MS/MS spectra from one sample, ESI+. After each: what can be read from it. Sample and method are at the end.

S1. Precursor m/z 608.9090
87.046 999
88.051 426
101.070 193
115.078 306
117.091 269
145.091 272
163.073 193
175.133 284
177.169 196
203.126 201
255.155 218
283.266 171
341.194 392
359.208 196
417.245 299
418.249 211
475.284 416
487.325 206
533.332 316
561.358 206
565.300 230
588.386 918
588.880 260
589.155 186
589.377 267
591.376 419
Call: Small ions: 101.070 C4H9N2O+, 87.046 C4H7O2+. It comes off at 8.8 min.

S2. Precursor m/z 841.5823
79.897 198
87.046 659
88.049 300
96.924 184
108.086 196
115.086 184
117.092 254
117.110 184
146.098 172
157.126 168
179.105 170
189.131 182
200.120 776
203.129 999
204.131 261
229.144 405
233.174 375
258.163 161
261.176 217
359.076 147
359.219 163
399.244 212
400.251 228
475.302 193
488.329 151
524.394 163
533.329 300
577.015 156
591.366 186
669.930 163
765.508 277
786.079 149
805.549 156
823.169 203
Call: Small ions: 115.086 C5H11N2O+, 87.046 C4H7O2+. It comes off at 9.7 min.

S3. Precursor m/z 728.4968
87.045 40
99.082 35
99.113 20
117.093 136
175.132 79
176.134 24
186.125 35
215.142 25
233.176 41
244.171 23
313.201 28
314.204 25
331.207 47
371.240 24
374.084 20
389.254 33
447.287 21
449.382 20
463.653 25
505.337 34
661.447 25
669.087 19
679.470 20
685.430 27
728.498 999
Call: Small ions: 117.093 C6H13O2+, 87.045 C4H7O2+. Formula candidates: C39H70NO11+ 0.19. It comes off at 9.0 min.

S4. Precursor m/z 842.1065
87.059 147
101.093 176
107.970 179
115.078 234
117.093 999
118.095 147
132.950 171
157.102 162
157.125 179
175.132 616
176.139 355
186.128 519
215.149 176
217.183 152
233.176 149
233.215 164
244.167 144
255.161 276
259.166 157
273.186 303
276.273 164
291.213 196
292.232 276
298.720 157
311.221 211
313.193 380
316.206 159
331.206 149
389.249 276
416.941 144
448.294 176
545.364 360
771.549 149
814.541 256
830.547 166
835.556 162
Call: Small ions: 157.102 C12H13+, 117.093 C6H13O2+. It comes off at 9.5 min.

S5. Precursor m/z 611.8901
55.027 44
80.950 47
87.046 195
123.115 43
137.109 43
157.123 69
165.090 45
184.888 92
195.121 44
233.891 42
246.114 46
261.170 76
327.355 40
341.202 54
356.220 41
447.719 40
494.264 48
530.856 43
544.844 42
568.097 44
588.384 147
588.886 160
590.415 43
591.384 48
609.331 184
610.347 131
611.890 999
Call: Small ions: 137.109 C8H13N2+, 87.046 C4H7O2+. It comes off at 8.8 min.

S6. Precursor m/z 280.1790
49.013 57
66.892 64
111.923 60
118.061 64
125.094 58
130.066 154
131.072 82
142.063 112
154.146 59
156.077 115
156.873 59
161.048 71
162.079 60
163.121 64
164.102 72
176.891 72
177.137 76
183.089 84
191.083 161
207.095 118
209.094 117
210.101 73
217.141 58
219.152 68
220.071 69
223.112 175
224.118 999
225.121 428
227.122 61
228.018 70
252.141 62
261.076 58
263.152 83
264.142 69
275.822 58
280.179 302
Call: Losses from the precursor: C4H8 to 224.118. Small ions: 130.066 C9H8N+. Commonly read as 130.066 (indole methylene), though other structures fit. It comes off at 7.6 min.

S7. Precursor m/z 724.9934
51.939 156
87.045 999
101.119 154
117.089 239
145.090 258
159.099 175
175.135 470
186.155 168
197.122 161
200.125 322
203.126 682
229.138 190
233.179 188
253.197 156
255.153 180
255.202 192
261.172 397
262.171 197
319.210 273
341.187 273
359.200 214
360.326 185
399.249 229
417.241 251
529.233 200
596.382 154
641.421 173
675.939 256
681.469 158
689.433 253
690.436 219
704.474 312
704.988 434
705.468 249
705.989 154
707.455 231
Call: Losses from the precursor: HF to 704.988. Small ions: 87.045 C4H7O2+. It comes off at 9.2 min.

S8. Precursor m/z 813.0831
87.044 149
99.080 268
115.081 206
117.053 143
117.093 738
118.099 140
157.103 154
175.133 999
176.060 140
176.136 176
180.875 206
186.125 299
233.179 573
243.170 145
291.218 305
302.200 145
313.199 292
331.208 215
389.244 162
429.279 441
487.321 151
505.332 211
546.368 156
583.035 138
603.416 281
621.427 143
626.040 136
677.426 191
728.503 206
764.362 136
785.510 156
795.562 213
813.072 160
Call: Small ions: 117.093 C6H13O2+, 87.044 C4H7O2+. It comes off at 9.4 min.

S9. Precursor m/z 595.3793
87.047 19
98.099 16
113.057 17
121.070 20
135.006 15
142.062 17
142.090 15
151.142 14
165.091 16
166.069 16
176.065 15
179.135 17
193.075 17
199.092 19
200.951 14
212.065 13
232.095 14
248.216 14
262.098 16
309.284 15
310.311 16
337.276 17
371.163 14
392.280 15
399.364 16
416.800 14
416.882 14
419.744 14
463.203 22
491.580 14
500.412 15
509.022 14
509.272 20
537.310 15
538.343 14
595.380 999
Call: Ion formula probably C31H56NaO9+. Another ion of the same compound would help confirm this. It comes off at 7.9 min.

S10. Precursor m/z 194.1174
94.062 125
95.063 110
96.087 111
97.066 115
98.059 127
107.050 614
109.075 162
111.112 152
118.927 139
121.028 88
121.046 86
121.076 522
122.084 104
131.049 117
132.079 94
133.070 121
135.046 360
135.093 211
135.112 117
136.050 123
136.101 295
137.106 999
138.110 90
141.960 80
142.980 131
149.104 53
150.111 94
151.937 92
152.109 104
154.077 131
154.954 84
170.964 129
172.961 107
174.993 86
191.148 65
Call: Ion C11H16NO2+, likely [M+H]+ of C11H15NO2; structure open. Some main peaks are unassigned, so the spectrum may be mixed. It comes off at 7.1 min.

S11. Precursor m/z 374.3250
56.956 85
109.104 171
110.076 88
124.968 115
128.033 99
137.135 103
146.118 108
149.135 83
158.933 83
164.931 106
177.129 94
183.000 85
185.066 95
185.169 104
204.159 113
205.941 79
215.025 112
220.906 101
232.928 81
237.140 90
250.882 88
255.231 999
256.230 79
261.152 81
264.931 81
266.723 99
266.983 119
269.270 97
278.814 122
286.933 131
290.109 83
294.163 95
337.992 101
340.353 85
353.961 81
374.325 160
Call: Small ions: 137.135 C10H17+. Formula candidates: C21H44NO4+ 0.36. It comes off at 7.2 min.

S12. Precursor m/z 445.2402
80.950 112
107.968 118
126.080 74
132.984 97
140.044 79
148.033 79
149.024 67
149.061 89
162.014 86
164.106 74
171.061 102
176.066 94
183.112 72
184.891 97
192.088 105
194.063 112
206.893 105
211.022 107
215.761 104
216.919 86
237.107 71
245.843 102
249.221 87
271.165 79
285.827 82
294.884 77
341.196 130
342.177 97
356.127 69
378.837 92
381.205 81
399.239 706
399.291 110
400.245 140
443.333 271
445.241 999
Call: Losses from the precursor: CH2O2 to 399.239. Small ions: 140.044 C5H6N3O2+. It comes off at 9.5 min.

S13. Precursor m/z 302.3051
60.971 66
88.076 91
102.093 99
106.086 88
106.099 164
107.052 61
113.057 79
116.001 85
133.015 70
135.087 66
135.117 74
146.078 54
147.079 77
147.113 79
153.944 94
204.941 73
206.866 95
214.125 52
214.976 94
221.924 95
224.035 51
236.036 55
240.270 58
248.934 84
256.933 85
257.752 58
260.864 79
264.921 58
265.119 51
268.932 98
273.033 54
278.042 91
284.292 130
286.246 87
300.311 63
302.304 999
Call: Ion formula probably C18H40NO2+. It comes off at 7.0 min.

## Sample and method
Acquired on: maxis
Preparation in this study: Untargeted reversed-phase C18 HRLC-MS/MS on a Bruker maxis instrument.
Sample metadata: medium: CA-MHB; run type: medium control
Title: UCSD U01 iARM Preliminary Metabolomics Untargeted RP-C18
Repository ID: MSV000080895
